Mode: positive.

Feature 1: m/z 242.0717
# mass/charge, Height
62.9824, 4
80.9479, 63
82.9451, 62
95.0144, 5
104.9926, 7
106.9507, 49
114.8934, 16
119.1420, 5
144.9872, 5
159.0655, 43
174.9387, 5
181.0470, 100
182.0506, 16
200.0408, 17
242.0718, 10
Tentative composition C9H14NaO6+. What was isolated is the M+1 isotope of that ion. It comes off at 14 s.

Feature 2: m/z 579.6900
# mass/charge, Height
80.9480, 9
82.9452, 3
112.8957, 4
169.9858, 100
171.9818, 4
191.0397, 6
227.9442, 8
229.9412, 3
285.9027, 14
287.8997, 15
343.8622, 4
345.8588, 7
Reads as inorganic or metal-containing ion. Confidence 0.65. It comes off at 17 s.

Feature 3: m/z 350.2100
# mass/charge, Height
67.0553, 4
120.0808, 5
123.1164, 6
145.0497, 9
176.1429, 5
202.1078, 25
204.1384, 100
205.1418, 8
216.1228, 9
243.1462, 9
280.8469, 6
By mass alone: 145.0497 C6H9O4+, 123.1164 C9H15+. Ranked ion formulas (unconfirmed): C23H28NO2+ (score 0.14, explains 44%). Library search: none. It comes off at 174 s.

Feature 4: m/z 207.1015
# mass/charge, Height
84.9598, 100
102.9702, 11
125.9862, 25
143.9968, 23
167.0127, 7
Reads as calcium adduct ion (CaC6H19N2O3+). Confidence 0.75. It comes off at 251 s.

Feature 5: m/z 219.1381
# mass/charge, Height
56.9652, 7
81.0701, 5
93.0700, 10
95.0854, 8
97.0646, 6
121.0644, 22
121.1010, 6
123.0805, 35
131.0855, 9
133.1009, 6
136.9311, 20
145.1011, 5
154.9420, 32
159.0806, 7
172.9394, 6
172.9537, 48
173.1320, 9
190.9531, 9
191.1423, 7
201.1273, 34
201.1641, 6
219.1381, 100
Mass differences fit H2O to 201.1273, CO to 191.1423, CH2O2 to 173.1320. By mass alone: 173.1320 C13H17+, 145.1011 C11H13+, 133.1009 C10H13+, 131.0855 C10H11+, 123.0805 C8H11O+, 121.1010 C9H13+, 121.0644 C8H9O+, 97.0646 C6H9O+, 95.0854 C7H11+, 93.0700 C7H9+, 81.0701 C6H9+. Formula: undetermined. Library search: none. It comes off at 285 s.

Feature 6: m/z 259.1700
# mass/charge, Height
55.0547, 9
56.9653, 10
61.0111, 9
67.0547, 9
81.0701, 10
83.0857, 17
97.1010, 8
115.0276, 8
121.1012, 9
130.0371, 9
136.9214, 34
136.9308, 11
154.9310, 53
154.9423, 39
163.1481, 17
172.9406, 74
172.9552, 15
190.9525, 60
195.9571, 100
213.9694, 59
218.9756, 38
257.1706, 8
By mass alone: 163.1481 C12H19+, 121.1012 C9H13+, 97.1010 C7H13+, 83.0857 C6H11+, 81.0701 C6H9+, 67.0547 C5H7+, 55.0547 C4H7+. Formula: undetermined. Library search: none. It comes off at 290 s.

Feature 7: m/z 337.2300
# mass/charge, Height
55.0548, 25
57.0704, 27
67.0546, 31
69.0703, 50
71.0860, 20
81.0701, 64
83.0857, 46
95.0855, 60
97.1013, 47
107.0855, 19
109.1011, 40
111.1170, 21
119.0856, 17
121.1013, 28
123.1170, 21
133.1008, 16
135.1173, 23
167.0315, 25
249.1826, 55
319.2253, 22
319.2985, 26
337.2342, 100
By mass alone: 135.1173 C10H15+, 133.1008 C10H13+, 123.1170 C9H15+, 121.1013 C9H13+, 119.0856 C9H11+, 111.1170 C8H15+, 109.1011 C8H13+, 107.0855 C8H11+, 97.1013 C7H13+, 95.0855 C7H11+, 83.0857 C6H11+, 81.0701 C6H9+, 71.0860 C5H11+, 69.0703 C5H9+, 67.0546 C5H7+, 57.0704 C4H9+, 55.0548 C4H7+. Formula: undetermined. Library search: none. It comes off at 396 s.

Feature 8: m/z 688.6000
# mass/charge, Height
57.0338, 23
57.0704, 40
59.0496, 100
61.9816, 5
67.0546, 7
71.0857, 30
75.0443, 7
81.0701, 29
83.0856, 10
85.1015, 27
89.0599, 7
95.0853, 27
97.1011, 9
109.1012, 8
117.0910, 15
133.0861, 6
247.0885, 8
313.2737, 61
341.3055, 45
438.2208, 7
By mass alone: 133.0861 C6H13O3+, 117.0910 C6H13O2+, 109.1012 C8H13+, 97.1011 C7H13+, 95.0853 C7H11+, 89.0599 C4H9O2+, 85.1015 C6H13+, 83.0856 C6H11+, 81.0701 C6H9+, 75.0443 C3H7O2+, 71.0857 C5H11+, 67.0546 C5H7+, 59.0496 C3H7O+, 57.0704 C4H9+, 57.0338 C3H5O+. Ranked ion formulas (unconfirmed): C40H83NO5P+ (score 0.18, explains 94%). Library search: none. It comes off at 571 s.

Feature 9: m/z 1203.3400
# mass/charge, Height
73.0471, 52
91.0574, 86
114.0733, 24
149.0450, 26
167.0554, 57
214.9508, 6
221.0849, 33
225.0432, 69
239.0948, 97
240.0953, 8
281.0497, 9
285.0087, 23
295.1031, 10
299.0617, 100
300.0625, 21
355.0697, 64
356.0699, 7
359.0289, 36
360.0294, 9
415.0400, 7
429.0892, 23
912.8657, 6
Reads as siloxane background ion. Confidence 0.95. It comes off at 654 s.

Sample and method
Organism: Mus musculus
Acquired on: Q Exactive
Study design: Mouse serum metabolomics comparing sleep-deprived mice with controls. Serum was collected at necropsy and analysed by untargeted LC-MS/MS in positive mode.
Strain: C57BL/6N
Material: serum
Treatment: control (no sleep deprivation)
Health: healthy
Extract: methanol-water (4:1)
Method: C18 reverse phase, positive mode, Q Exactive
Study: ONR Primary - plasma
Tags: sleep, GNPS, plasma, metabolomics
